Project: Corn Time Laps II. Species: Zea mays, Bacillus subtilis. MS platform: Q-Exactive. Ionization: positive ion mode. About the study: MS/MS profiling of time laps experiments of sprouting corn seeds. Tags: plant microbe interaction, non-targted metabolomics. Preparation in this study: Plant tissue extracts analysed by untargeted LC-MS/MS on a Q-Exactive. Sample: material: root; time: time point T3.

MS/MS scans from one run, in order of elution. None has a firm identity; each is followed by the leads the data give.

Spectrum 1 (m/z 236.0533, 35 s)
84.0455 = 0.05
84.9603 = 0.04
87.0441 = 0.20 "C4H7O2+"
102.0911 = 0.04
115.0754 = 0.10 "C6H11O2+"
135.8431 = 0.05
163.0366 = 1.00 "C7H8NaO3+ (C2H3NO2 lost)"
218.0418 = 0.36 "C9H9NNaO4+ (H2O lost)"
236.0535 = 0.47 "C9H11NNaO5+ (precursor)"
What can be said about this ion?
Ion C9H11NNaO5+, likely [M+Na]+ of C9H11NO5; structure open. Another ion of the same compound would help confirm this. Confidence 0.83.

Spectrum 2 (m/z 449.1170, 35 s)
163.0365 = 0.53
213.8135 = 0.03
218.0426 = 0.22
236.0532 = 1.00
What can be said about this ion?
Tentative formulas, best first: C18H22N2NaO10+ (score 0.16, explains 69%). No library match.

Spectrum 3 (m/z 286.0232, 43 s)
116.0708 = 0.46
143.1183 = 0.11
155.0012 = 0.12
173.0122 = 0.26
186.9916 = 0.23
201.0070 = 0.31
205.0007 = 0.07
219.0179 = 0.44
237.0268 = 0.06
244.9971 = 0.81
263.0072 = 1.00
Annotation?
Low-mass fragments fit 116.0708 C5H10NO2+. No confident formula. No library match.

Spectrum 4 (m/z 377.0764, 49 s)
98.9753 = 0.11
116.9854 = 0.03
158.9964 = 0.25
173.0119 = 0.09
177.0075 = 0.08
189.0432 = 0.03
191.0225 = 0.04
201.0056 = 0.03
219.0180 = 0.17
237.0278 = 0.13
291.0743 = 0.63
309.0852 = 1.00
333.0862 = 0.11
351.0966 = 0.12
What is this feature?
Neutral losses: CO2 to 333.0862. Tentative formulas, best first: C12H17N4O8S+ (score 0.45, explains 83%). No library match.

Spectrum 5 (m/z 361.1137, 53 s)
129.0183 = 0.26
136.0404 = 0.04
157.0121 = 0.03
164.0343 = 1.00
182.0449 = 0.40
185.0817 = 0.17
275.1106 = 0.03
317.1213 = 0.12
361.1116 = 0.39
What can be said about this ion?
Neutral losses: C6H8O6 to 185.0817. Low-mass fragments fit 129.0183 C5H5O4+. No confident formula. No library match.

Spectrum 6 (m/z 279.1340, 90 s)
80.9480 = 0.14
82.0653 = 0.49 "C5H8N+"
148.0508 = 0.08
149.0238 = 0.42 "C8H5O3+"
182.0815 = 1.00 "C9H12NO3+ (C5H7NO lost)"
219.0566 = 0.30
222.1127 = 0.43 "C12H16NO3+ (C2H3NO lost)"
251.1390 = 0.76 "C13H19N2O3+ (CO lost)"
268.2289 = 0.06
279.1332 = 0.72 "C14H19N2O4+ (precursor)"
Annotation?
Tentative composition C14H19N2O4+. May be an in-source fragment. Confidence 0.79.

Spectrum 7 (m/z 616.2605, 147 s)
85.0284 = 0.05 "C4H5O2+"
93.0334 = 0.15 "C6H5O+"
106.0411 = 0.06
121.0646 = 0.14 "C8H9O+"
125.0591 = 0.05 "C7H9O2+"
139.8515 = 0.03
149.0598 = 0.35 "C9H9O2+"
153.0916 = 0.05 "C9H13O2+"
167.0708 = 0.05 "C9H11O3+"
177.0548 = 0.27 "C10H9O3+"
181.0855 = 0.29 "C10H13O3+"
193.0859 = 0.06 "C11H13O3+"
209.0810 = 1.00 "C11H13O4+"
218.1248 = 0.04
313.0541 = 0.04
434.7726 = 0.04
Identity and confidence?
Tentatively COc1cc(C(O)C(COC2OC(CO)C(O)C(O)C2O)Oc2c(OC)cc(C=CCO)cc2OC)cc(OC)c1O or a related isomer (C28H38O14, [M+NH4]+). Confidence 0.52.
Candidates for C28H38O14 [M+NH4]+, with the chance of each: COc1cc(C(O)C(COC2OC(CO)C(O)C(O)C2O)Oc2c(OC)cc(C=CCO)cc2OC)cc(OC)c1O, p=7%; COc1cc(C=CCO)cc(OC)c1OC(CO)C(O)c1cc(OC)c(OC2OC(CO)C(O)C(O)C2O)c(OC)c1, p=4%; COc1cc(C(O)C(COC2C(O)OC(CO)C(O)C2O)Oc2c(OC)cc(C=CCO)cc2OC)cc(OC)c1O, p=3%; something else, p=86%

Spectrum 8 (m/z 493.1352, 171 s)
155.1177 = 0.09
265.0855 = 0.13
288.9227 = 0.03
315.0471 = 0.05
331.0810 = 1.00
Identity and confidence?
Neutral losses: C6H10O5 to 331.0810. Low-mass fragments fit 155.1177 C8H15N2O+. No confident formula. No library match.

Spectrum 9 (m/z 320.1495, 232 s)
87.0806 = 0.81 "C5H11O+"
206.0813 = 0.34 "C11H12NO3+"
234.0761 = 1.00 "C12H12NO4+ (C5H10O lost)"
Best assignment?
Tentative composition C17H22NO5+. Confidence 0.83.

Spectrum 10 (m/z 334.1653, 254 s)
101.0961 = 0.40 "C6H13O+"
106.0557 = 0.06
206.0809 = 0.31 "C11H12NO3+"
234.0760 = 1.00 "C12H12NO4+"
267.0024 = 0.07
311.1505 = 0.07
What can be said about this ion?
Ion C18H24NO5+, likely [M+H]+ of C18H23NO5; structure open. Confidence 0.81.

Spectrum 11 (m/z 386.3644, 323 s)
81.0701 = 0.09 "C6H9+"
83.0855 = 0.09 "C6H11+"
93.0699 = 0.04
95.0853 = 0.17 "C7H11+"
97.1012 = 0.04
109.1013 = 0.11 "C8H13+"
130.1228 = 0.69 "C7H16NO+"
135.1170 = 0.03
252.2696 = 0.04
264.2688 = 0.05
270.2799 = 0.16 "C17H36NO+"
274.8326 = 0.03
282.2495 = 0.04
282.2787 = 0.79 "C18H36NO+"
300.2893 = 1.00 "C18H38NO2+ (C5H10O lost)"
305.2473 = 0.04
345.2371 = 0.03
368.3523 = 0.07 "C23H46NO2+ (H2O lost)"
386.3631 = 0.95 "C23H48NO3+ (precursor)"
Annotation?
Ion C23H48NO3+, likely [M+H]+ of C23H47NO3; structure open. Confidence 0.75.

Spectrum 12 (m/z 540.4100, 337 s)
85.1013 = 0.24 "C6H13+"
89.0598 = 1.00 "C4H9O2+"
110.1117 = 0.05
133.0860 = 0.55 "C6H13O3+"
153.1913 = 0.05
177.1119 = 0.25 "C8H17O4+"
379.9225 = 0.06
426.9262 = 0.06
427.3023 = 0.05
540.4107 = 0.22 "C27H58NO9+ (precursor)"
What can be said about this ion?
Tentative composition C27H58NO9+. Confidence 0.53.

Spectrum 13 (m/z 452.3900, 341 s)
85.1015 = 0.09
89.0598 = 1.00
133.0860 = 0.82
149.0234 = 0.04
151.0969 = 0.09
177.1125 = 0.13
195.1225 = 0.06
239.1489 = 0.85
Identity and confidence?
Low-mass fragments fit 133.0860 C6H13O3+, 89.0598 C4H9O2+, 85.1015 C6H13+. No confident formula. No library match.

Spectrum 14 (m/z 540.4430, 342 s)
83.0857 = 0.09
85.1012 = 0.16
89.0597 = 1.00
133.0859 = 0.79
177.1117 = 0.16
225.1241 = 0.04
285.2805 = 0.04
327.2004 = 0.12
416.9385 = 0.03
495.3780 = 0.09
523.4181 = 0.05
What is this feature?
Low-mass fragments fit 133.0859 C6H13O3+, 89.0597 C4H9O2+, 85.1012 C6H13+, 83.0857 C6H11+. No confident formula. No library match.

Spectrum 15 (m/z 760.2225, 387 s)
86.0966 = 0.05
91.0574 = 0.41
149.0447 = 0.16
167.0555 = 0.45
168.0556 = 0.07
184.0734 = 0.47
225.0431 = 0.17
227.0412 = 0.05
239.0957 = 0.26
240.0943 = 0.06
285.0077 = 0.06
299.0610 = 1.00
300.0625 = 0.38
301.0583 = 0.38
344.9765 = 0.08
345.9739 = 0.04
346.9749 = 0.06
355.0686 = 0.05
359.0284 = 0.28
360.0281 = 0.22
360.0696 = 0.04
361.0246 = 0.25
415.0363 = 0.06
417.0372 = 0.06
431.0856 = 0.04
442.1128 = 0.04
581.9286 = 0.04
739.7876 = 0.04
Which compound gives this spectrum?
Reads as siloxane background ion. Confidence 0.95.

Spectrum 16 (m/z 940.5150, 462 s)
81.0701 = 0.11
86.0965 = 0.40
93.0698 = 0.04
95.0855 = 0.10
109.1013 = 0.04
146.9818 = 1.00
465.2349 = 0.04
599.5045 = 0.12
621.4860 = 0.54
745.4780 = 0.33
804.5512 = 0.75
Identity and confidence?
Low-mass fragments fit 95.0855 C7H11+, 86.0965 C5H12N+, 81.0701 C6H9+. No confident formula. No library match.
